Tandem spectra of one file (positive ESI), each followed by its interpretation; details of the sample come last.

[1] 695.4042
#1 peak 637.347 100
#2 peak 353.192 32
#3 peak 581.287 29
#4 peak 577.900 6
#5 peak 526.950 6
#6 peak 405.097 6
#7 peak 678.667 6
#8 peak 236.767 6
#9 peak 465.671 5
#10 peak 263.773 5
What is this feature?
No formula scored well. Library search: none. Retention 38.8 min.

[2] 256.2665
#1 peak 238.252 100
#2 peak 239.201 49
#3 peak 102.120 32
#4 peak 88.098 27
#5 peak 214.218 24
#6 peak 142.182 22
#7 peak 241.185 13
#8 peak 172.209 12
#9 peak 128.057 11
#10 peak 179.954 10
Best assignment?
Precursor loses C3H6 to 214.218. Small ions: 172.209 C11H26N+. No formula scored well. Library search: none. Retention 39.2 min.

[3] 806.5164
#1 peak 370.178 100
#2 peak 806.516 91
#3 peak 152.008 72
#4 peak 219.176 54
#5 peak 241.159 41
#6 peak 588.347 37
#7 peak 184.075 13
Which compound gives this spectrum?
[M+Na]+ of C48H69N3O6; a weak lead is CC(C)Cc1cc(Cn2c(=O)n(Cc3cc(CC(C)C)c(O)c(C(C)(C)C)c3)c(=O)n(Cc3cc(CC(C)C)c(O)c(C(C)(C)C)c3)c2=O)cc(C(C)(C)C)c1O or something close to it. Likely class: Benzene and substituted derivatives. Retention 39.3 min.
Peaks:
  806.516 precursor
  152.008 C3H3N3NaO3+
Possible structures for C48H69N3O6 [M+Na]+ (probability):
  Irganox 3114, CC(C)(C)c1cc(Cn2c(=O)n(Cc3cc(C(C)(C)C)c(O)c(C(C)(C)C)c3)c(=O)n(Cc3cc(C(C)(C)C)c(O)c(C(C)(C)C)c3)c2=O)cc(C(C)(C)C)c1O, p=30%
  CC(C)Cc1cc(Cn2c(=O)n(Cc3cc(CC(C)C)c(O)c(C(C)(C)C)c3)c(=O)n(Cc3cc(CC(C)C)c(O)c(C(C)(C)C)c3)c2=O)cc(C(C)(C)C)c1O, p=3%
  none of these, p=67%

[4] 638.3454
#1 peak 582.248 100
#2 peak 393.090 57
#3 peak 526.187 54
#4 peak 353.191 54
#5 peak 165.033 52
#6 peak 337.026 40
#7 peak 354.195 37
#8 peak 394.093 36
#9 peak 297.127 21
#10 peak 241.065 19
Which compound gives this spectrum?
Ion formula probably C33H54NO7P2+. This ion alone may not settle the call. Retention 39.3 min.

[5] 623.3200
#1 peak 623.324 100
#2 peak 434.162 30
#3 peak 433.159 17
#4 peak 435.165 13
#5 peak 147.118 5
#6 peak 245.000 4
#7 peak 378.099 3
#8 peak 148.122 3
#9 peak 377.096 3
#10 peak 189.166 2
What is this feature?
Ion C33H51O7P2+, likely [M+H]+ of C33H50O7P2; structure open. What was isolated is the M+2 isotope of that ion. Retention 39.4 min.

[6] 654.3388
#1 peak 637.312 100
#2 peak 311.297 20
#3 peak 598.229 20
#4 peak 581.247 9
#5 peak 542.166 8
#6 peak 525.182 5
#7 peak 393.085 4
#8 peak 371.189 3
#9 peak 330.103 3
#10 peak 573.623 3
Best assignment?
Precursor loses NH3 to 637.312. Tentative formulas, best first: C42H44N3O4+, score 0.33. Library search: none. Retention 39.4 min.

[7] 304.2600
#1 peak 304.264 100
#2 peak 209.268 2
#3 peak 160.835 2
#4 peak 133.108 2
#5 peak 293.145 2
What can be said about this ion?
The ion is C18H35NNaO+. This ion alone may not settle the call. Retention 39.5 min.

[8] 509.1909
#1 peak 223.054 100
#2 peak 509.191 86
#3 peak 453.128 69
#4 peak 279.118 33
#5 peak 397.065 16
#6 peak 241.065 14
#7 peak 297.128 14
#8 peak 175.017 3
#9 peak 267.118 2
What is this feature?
Reads as metal adduct ion. Retention 39.6 min.

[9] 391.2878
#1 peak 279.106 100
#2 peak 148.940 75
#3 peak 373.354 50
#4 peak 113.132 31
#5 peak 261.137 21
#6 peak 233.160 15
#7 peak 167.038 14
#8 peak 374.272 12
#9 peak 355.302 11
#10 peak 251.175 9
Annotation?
Ion formula probably C24H39O4+. A better scan would help confirm this. Some main peaks are unassigned, so the spectrum may be mixed. Retention 40.3 min.

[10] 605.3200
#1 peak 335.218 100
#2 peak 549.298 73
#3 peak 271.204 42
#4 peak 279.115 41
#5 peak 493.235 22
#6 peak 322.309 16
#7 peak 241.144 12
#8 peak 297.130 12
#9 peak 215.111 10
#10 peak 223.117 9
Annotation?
[M+H]+ of C33H50O6P2, probably Bis (2,4-di-tert-butylphenyl) pentaerythritol diphosphite, CC(C)(C)c1ccc(OP2OCC3(CO2)COP(Oc2ccc(C(C)(C)C)cc2C(C)(C)C)OC3)c(C(C)(C)C)c1. Likely class: Benzene and substituted derivatives. A better scan would help confirm this. Retention 40.4 min.
Peaks:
  549.298 C30H47O5P2+ (C3H4O lost)
  493.235 C26H39O5P2+
  215.111 C14H15O2+
Possible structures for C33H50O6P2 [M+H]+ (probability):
  Bis (2,4-di-tert-butylphenyl) pentaerythritol diphosphite, CC(C)(C)c1ccc(OP2OCC3(CO2)COP(Oc2ccc(C(C)(C)C)cc2C(C)(C)C)OC3)c(C(C)(C)C)c1, p=73%
  none of these, p=27%

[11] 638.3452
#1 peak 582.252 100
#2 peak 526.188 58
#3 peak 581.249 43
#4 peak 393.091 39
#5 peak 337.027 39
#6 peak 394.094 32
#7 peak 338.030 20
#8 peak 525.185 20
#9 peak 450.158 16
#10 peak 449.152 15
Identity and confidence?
Ion formula probably C33H54NO7P2+. This ion alone may not settle the call. Retention 40.5 min.

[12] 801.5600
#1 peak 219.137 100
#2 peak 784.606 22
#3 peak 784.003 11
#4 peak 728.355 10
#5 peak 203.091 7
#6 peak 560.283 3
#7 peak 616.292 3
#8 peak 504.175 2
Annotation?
Ion formula probably C48H73N4O6+. This ion alone may not settle the call. Retention 40.5 min.
Peaks:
  219.137 C9H19N2O4+

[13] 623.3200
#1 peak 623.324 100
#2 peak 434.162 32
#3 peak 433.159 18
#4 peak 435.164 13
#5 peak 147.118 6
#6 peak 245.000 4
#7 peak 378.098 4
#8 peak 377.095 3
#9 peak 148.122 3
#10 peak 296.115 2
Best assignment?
Ion C33H51O7P2+, likely [M+H]+ of C33H50O7P2; structure open. What was isolated is the M+2 isotope of that ion. Retention 40.5 min.

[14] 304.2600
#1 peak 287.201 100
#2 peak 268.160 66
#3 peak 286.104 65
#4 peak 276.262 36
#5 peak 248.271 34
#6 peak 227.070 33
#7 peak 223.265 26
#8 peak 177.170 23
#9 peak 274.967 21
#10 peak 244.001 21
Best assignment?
Ion formula probably C18H35NNaO+. This ion alone may not settle the call. Some main peaks are unassigned, so the spectrum may be mixed. Retention 40.7 min.

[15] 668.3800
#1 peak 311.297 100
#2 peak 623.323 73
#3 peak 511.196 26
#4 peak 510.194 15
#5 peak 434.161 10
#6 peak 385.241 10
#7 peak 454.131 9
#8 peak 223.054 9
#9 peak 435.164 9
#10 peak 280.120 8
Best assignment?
Precursor loses C2H7N to 623.323. Tentative formulas, best first: C31H59NO12P+, score 0.24. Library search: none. Retention 40.7 min.

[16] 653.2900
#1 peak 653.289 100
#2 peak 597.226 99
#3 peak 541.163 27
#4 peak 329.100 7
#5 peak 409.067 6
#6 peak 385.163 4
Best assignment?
Precursor loses C4H8 to 597.226. Tentative formulas, best first: C36H40F3N2O6+, score 0.30. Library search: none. Retention 40.9 min.

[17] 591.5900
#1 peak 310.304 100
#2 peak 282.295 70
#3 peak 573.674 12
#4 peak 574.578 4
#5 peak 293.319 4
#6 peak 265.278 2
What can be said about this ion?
Tentative formulas, best first: C38H75N2O2+, score 0.24. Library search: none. Retention 41.3 min.

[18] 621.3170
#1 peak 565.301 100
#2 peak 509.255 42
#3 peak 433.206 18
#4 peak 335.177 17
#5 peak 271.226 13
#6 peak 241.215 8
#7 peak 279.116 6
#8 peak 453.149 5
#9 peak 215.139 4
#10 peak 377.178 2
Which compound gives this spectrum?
The ion is C33H51O7P2+. A better scan would help confirm this. Retention 41.6 min.

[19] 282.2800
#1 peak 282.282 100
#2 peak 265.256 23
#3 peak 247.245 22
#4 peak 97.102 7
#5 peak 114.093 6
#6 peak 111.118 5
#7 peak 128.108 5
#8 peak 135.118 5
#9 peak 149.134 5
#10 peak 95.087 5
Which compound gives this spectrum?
A weak lead: FA 18:1 amide, C18H35NO, [M+H]+. Retention 41.6 min.
Peaks:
  282.282 precursor
  265.256 C18H33O+ (NH3 lost)
  247.245 C18H31+ (H2O + NH3 lost)
  149.134 C11H17+
  135.118 C10H15+
  128.108 C7H14NO+
  114.093 C6H12NO+
  111.118 C8H15+
  97.102 C7H13+
  95.087 C7H11+

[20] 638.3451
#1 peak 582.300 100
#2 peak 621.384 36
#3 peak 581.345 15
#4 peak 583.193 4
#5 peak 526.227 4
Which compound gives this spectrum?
Ion formula probably C33H54NO7P2+. This ion alone may not settle the call. Some main peaks are unassigned, so the spectrum may be mixed. Retention 41.6 min.

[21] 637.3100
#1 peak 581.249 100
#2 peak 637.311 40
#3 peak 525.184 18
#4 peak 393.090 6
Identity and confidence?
Precursor loses C4H8 to 581.249. Tentative formulas, best first: C29H49O15+, score 0.40. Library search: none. Retention 41.6 min.

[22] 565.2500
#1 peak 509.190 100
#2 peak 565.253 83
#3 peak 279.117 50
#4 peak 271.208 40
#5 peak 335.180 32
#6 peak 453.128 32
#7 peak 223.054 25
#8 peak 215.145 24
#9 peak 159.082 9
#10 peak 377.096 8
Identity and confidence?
Ion formula probably C29H43O7P2+. Retention 41.6 min.
Peaks:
  565.253 precursor
  509.190 C25H35O7P2+ (C4H8 lost)
  453.128 C21H27O7P2+
  377.096 C15H23O7P2+
  271.208 C19H27O+
  215.145 C15H19O+
  159.082 C11H11O+

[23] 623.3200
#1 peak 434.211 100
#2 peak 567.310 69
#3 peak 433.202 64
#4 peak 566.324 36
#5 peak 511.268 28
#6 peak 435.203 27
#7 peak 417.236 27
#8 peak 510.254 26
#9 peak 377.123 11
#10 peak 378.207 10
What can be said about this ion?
Ion formula probably C33H51O7P2+. What was isolated is the M+2 isotope of that ion. Retention 41.7 min.

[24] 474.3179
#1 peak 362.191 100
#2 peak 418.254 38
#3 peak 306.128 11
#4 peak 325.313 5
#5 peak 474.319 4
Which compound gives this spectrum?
Ion formula probably C28H45NO3P+. Likely class: Benzene and substituted derivatives. Retention 41.9 min.
Peaks:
  474.319 precursor
  418.254 C24H37NO3P+ (C4H8 lost)
  362.191 C20H29NO3P+
  306.128 C16H21NO3P+
Possible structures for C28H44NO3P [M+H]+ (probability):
  CC(C)(C)c1ccc(OP(N)(=O)Oc2ccc(C(C)(C)C)cc2C(C)(C)C)c(C(C)(C)C)c1 (in silico), p=18%
  none of these, p=82%

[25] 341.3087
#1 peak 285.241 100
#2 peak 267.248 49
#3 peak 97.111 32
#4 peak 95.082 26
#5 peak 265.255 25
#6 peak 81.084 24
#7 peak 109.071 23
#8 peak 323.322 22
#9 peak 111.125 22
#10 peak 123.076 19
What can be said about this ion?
Ion formula probably C21H41O3+. A better scan would help confirm this. Some main peaks are unassigned, so the spectrum may be mixed. Retention 42.3 min.

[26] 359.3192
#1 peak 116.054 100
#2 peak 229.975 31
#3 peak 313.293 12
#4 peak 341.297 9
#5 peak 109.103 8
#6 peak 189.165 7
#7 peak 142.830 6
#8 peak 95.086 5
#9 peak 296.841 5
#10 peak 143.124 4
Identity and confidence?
The ion is C21H43O4+. Some main peaks are unassigned, so the spectrum may be mixed. Retention 42.3 min.

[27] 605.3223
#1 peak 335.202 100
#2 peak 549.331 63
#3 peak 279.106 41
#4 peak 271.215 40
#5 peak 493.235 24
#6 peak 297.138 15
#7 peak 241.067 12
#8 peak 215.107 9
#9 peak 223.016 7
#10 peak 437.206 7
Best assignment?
The ion is C33H51O6P2+. A better scan would help confirm this. Retention 42.5 min.

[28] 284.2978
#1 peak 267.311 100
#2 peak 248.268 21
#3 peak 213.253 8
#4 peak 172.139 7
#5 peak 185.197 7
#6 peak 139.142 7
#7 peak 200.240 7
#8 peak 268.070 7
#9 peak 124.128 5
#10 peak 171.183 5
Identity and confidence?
Ion formula probably C18H38NO+. Retention 42.6 min.

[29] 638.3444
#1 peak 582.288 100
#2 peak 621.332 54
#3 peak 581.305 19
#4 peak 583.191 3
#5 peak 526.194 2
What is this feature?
Ion formula probably C33H54NO7P2+. This ion alone may not settle the call. Retention 42.6 min.

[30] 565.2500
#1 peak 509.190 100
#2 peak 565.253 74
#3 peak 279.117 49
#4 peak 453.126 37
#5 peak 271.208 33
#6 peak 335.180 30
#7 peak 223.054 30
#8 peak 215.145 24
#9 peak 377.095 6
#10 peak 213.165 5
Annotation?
Ion formula probably C29H43O7P2+. Retention 42.7 min.
Peaks:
  565.253 precursor
  509.190 C25H35O7P2+ (C4H8 lost)
  453.126 C21H27O7P2+
  377.095 C15H23O7P2+
  271.208 C19H27O+
  215.145 C15H19O+
  213.165 C16H21+

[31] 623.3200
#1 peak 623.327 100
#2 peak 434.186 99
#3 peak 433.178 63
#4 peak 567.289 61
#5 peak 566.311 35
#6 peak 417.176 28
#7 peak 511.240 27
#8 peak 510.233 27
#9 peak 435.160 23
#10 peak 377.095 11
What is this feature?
Ion formula probably C33H51O7P2+. What was isolated is the M+2 isotope of that ion. Retention 42.7 min.

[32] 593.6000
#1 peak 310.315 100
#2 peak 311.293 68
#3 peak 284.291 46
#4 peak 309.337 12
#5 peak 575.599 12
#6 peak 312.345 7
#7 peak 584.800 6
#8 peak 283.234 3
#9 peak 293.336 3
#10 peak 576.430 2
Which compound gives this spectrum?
Ion formula probably C38H77N2O2+. Retention 42.8 min.

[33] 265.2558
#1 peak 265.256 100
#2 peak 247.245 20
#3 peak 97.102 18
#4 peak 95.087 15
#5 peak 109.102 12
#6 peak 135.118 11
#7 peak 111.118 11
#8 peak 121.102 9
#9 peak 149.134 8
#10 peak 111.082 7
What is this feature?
The ion is C18H33O+. Likely class: Fatty Acyls. Retention 43.2 min.
Peaks:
  265.256 precursor
  247.245 C18H31+ (H2O lost)
  149.134 C11H17+
  135.118 C10H15+
  121.102 C9H13+
  111.118 C8H15+
  111.082 C7H11O+
  109.102 C8H13+
  97.102 C7H13+
  95.087 C7H11+

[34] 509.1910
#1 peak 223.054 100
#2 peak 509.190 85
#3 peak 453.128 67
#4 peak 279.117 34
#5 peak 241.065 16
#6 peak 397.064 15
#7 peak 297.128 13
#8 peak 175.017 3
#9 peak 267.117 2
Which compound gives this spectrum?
Reads as metal adduct ion. Retention 43.3 min.

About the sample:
Organism or sample type: Mus musculus
Mass spectrometer: LTQ Orbitrap Velos
Preparation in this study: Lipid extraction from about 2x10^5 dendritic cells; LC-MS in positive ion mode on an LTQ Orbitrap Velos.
This injection: method: lipidomics, positive mode, LTQ Orbitrap Velos; treatment: untreated; time: 0 h; material: dendritic cells
Title: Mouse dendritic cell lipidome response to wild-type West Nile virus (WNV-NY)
Tags: omics, proteomics, West Nile virus
